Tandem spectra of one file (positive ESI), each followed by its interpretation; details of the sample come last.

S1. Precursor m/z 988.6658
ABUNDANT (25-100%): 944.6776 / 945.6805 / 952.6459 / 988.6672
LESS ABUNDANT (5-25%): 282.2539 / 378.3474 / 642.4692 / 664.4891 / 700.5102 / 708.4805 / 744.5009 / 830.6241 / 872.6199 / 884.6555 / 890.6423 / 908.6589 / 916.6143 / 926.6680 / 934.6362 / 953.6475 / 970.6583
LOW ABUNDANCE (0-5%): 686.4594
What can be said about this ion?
Mass differences fit H2O to 970.6583, 2 H2O to 952.6459, CO2 to 944.6776, 3 H2O to 934.6362. Eluted at 5.3 min.

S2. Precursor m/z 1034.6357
ABUNDANT (25-100%): 972.6359 [C50H90N3O15+ loss of CH2O3] / 990.6468 [C50H92N3O16+ loss of CO2] / 1016.6263 [C51H90N3O17+ loss of H2O] / 1034.6366 [precursor]
LESS ABUNDANT (5-25%): 930.6241 [C48H88N3O14+ loss of C3H4O4] / 954.6252 [C50H88N3O14+ loss of CH4O4] / 973.6387 / 989.6719 / 991.6501 / 998.6149 [C51H88N3O16+ loss of 2 H2O] / 1017.6296
LOW ABUNDANCE (0-5%): 334.3217 / 335.3254 / 699.4594 / 912.6124 / 936.6126 / 955.6329 / 971.6588 / 980.6110 / 997.6335 / 999.6215 / 1015.6492
What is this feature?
Tentative composition C51H92N3O18+. This ion alone may not settle the call. (p = 0.55). Eluted at 5.3 min.

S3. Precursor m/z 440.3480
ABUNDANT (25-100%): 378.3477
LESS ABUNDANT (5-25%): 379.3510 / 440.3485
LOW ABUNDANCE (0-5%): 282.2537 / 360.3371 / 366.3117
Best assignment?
Ranked ion formulas (unconfirmed): C24H46N3O4+, score 0.18. Eluted at 5.3 min.

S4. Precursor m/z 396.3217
ABUNDANT (25-100%): 396.3218 [precursor]
LESS ABUNDANT (5-25%): 296.2694 [C17H34N3O+ loss of C5H8O2] / 326.2688 [C19H36NO3+ loss of C3H6N2] / 365.2797 [C21H37N2O3+ loss of CH5N]
LOW ABUNDANCE (0-5%): 226.2164 [C14H28NO+ loss of C8H14N2O2] / 265.2272 [C16H29N2O+ loss of C6H13NO2] / 283.2378 [C16H31N2O2+ loss of C6H11NO] / 290.2475 [C19H32NO+ loss of C3H10N2O2] / 297.2730 / 308.2581 [C19H34NO2+ loss of C3H8N2O] / 327.2722 / 347.2689 [C21H35N2O2+ loss of CH7NO] / 366.2829
What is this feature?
Ion C22H42N3O3+, likely [M+H]+ of C22H41N3O3; structure open. (p = 0.75). Eluted at 5.3 min.

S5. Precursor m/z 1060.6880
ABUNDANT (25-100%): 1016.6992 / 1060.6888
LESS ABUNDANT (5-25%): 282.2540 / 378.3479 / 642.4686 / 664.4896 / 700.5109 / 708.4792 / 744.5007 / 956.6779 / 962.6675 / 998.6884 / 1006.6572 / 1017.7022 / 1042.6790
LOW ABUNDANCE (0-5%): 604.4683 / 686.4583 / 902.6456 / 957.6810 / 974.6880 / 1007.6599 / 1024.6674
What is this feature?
Mass differences fit H2O to 1042.6790, CO2 to 1016.6992, 3 H2O to 1006.6572. Eluted at 5.3 min.

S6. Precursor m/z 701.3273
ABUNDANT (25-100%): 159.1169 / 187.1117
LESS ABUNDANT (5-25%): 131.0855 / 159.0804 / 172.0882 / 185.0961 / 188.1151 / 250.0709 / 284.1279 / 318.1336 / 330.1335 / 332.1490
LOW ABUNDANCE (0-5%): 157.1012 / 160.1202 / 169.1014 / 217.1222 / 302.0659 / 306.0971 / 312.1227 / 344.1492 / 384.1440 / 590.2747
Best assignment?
Ranked ion formulas (unconfirmed): C36H49N2O12+, score 0.09. Small ions: 159.1169 C12H15+, 131.0855 C10H11+. Eluted at 5.3 min.

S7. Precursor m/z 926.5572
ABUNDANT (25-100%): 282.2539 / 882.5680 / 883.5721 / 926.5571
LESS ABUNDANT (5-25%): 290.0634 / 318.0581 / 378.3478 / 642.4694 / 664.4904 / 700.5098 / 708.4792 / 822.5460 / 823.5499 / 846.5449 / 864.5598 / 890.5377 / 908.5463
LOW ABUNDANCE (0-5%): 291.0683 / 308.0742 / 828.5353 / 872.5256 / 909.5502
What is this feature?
Mass differences fit H2O to 908.5463, CO2 to 882.5680. Eluted at 5.3 min.

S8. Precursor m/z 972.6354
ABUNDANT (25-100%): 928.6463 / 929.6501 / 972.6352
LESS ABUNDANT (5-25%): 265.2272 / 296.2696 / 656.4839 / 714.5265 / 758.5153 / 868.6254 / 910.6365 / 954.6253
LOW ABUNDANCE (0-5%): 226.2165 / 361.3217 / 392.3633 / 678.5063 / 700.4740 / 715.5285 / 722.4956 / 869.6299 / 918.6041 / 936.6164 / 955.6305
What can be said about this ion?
Mass differences fit H2O to 954.6253, CO2 to 928.6463. Eluted at 5.3 min.

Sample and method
Species: Streptomyces sp.
Instrument: Q Exactive
Study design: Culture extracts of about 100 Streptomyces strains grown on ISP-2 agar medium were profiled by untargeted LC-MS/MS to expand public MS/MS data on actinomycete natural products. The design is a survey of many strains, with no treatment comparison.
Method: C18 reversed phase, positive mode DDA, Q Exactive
Time: 14 days
Medium: ISP-2 agar
Material: culture extract
Extract: methanol
Dataset: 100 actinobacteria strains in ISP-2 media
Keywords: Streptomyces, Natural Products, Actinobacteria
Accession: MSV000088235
